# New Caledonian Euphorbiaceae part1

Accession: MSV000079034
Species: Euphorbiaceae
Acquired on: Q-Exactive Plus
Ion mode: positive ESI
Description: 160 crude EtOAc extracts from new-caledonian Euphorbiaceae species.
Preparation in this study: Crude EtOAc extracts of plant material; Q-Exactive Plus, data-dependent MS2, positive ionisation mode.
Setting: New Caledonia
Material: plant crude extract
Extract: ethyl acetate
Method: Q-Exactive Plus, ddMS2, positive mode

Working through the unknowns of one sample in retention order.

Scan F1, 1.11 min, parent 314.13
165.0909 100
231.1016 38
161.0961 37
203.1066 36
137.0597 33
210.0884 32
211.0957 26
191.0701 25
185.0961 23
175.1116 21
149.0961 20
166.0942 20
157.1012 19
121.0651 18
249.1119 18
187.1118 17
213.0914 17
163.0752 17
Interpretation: Fragments with one fitting formula: 157.1012 C12H13+, 149.0961 C10H13O+, 121.0651 C8H9O+.

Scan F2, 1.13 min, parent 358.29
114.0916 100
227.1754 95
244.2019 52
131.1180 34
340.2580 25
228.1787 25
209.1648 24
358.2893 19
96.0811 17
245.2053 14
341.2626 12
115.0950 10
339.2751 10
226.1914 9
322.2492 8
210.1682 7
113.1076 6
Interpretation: Likely formula C18H36N4O3 ([M+H]+, ion C18H37N4O3+). What was isolated is the M+1 isotope of that ion. (p = 0.85)

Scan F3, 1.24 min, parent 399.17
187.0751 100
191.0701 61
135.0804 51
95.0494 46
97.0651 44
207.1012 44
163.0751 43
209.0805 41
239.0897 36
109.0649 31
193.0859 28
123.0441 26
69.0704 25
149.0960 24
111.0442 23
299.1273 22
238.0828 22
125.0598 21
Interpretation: Fragments with one fitting formula: 149.0960 C10H13O+, 135.0804 C9H11O+, 125.0598 C7H9O2+, 123.0441 C7H7O2+, 111.0442 C6H7O2+, 109.0649 C7H9O+, 97.0651 C6H9O+, 95.0494 C6H7O+, 69.0704 C5H9+.

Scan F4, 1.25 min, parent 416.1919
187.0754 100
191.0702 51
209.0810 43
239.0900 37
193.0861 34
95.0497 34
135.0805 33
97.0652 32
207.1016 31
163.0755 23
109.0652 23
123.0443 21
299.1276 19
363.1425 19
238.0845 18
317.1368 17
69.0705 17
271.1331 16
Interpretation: Fragments with one fitting formula: 135.0805 C9H11O+, 123.0443 C7H7O2+, 109.0652 C7H9O+, 97.0652 C6H9O+, 95.0497 C6H7O+, 69.0705 C5H9+.

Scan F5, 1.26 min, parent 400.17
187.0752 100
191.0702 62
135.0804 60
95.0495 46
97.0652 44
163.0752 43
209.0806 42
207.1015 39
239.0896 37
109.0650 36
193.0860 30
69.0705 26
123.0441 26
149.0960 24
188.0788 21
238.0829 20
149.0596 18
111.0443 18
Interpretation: Fragments with one fitting formula: 149.0960 C10H13O+, 135.0804 C9H11O+, 123.0441 C7H7O2+, 111.0443 C6H7O2+, 109.0650 C7H9O+, 97.0652 C6H9O+, 95.0495 C6H7O+, 69.0705 C5H9+.

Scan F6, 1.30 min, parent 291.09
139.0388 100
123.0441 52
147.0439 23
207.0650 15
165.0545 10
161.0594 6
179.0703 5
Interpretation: Fragments with one fitting formula: 139.0388 C7H7O3+, 123.0441 C7H7O2+.

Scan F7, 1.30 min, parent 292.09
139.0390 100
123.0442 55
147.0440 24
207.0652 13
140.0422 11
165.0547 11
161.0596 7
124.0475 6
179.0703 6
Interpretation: Likely epicatechin, Oc1cc(O)c2c(c1)OC(c1ccc(O)c(O)c1)C(O)C2 (C15H14O6, [M+H]+). Class: Flavonoids. What was isolated is the M+1 isotope of that ion. (p = 0.74)

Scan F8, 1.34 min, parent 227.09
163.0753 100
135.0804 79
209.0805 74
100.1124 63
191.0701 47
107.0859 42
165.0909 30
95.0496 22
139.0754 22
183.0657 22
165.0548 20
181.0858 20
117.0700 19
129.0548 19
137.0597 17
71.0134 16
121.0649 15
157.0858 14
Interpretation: Fragments with one fitting formula: 157.0858 C8H13O3+, 135.0804 C9H11O+, 129.0548 C6H9O3+, 121.0649 C8H9O+, 117.0700 C9H9+, 107.0859 C8H11+, 95.0496 C6H7O+, 71.0134 C3H3O2+.
